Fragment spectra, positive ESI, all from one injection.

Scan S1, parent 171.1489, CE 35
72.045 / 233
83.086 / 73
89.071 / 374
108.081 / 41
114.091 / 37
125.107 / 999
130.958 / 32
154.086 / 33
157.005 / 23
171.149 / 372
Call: Fragment formulas: 125.107 C7H13N2+, 89.071 C3H9N2O+, 72.045 C3H6NO+. Likely formula C9H18N2O ([M+H]+, ion C9H19N2O+). The spectrum may be mixed. It comes off at 15.5 min.

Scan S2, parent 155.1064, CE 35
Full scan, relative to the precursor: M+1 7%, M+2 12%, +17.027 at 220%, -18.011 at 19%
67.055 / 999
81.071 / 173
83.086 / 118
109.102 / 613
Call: Assigned ions: 109.102 C8H13+, 83.086 C6H11+, 81.071 C6H9+, 67.055 C5H7+. Likely formula C9H14O2 ([M+H]+, ion C9H15O2+). It comes off at 17.9 min.

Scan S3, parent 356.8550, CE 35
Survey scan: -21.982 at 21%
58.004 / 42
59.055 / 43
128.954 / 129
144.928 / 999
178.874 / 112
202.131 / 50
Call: Reads as inorganic or metal-containing ion. It comes off at 15.8 min.

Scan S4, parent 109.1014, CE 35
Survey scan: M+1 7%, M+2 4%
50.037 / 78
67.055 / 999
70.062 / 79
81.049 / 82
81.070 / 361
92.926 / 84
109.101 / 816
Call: The ion is C8H13+. This scan alone may not settle the call. It comes off at 16.4 min.

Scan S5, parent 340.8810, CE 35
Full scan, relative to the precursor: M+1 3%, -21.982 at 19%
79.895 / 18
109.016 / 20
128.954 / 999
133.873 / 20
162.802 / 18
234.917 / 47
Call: Reads as inorganic or metal-containing ion. It comes off at 17.1 min.

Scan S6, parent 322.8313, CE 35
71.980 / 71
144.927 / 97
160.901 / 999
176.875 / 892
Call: Reads as inorganic or metal-containing ion. It comes off at 15.9 min.

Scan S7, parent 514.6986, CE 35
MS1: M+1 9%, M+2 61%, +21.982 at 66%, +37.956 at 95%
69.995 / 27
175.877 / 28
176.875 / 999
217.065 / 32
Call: Reads as inorganic or metal-containing ion. It comes off at 16.0 min.

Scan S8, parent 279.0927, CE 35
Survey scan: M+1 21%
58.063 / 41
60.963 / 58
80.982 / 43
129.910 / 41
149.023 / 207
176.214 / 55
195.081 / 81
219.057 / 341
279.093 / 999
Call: The ion is C18H16OP+. This scan alone may not settle the call. It comes off at 17.9 min.

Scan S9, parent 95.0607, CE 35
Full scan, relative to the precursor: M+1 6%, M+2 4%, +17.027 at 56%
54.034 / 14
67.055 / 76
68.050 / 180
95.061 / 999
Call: Fragment formulas: 68.050 C4H6N+, 54.034 C3H4N+. Likely formula C5H6N2 ([M+H]+, ion C5H7N2+). It comes off at 17.6 min.
Possible structures for C5H6N2 [M+H]+ (probability): 2-methylpyrazine, Cc1cnccn1 (0.18) | 1-Vinylimidazole, C=Cn1ccnc1 (0.07) | something else (0.75)

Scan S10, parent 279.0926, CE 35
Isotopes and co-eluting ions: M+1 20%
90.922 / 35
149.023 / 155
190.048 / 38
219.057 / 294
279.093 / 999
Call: Tentative composition C18H16OP+. This spectrum alone may not be enough to confirm it. It comes off at 16.9 min.

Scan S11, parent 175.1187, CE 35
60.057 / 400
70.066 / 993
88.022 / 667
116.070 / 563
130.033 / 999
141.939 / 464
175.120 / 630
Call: Peaks explained: 116.070 C5H10NO2+, 70.066 C4H8N+. The ion is C6H15N4O2+. It comes off at 16.5 min.

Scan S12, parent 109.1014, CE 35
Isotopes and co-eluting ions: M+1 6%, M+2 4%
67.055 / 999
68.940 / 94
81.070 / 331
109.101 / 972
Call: Fragments: 81.070 C6H9+, 67.055 C5H7+. Tentative composition C8H13+. It comes off at 15.4 min.

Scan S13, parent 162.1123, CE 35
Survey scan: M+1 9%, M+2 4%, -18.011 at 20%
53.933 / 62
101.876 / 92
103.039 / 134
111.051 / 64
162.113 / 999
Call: The ion is C7H16NO3+. It comes off at 17.6 min.

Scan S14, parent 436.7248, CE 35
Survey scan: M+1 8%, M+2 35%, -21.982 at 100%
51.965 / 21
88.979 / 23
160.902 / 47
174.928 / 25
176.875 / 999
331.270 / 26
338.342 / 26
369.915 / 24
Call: Reads as inorganic or metal-containing ion. It comes off at 16.1 min.

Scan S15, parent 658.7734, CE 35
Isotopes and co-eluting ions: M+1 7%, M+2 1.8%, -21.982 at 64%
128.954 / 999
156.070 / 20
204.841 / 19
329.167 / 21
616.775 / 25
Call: Reads as inorganic or metal-containing ion. It comes off at 15.4 min.

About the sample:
Species: Mus musculus
MS platform: Thermo Q Exactive Orbitrap
Study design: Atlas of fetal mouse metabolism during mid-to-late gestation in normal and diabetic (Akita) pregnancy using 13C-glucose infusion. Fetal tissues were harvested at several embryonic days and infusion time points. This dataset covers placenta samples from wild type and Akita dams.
This injection: method: HILIC, polarity switching, 13C-glucose tracing; genotype: wild type; material: placenta; chromatography: HILIC; SeQuant ZIC-HILIC (150 x 2.1mm,5um)
Data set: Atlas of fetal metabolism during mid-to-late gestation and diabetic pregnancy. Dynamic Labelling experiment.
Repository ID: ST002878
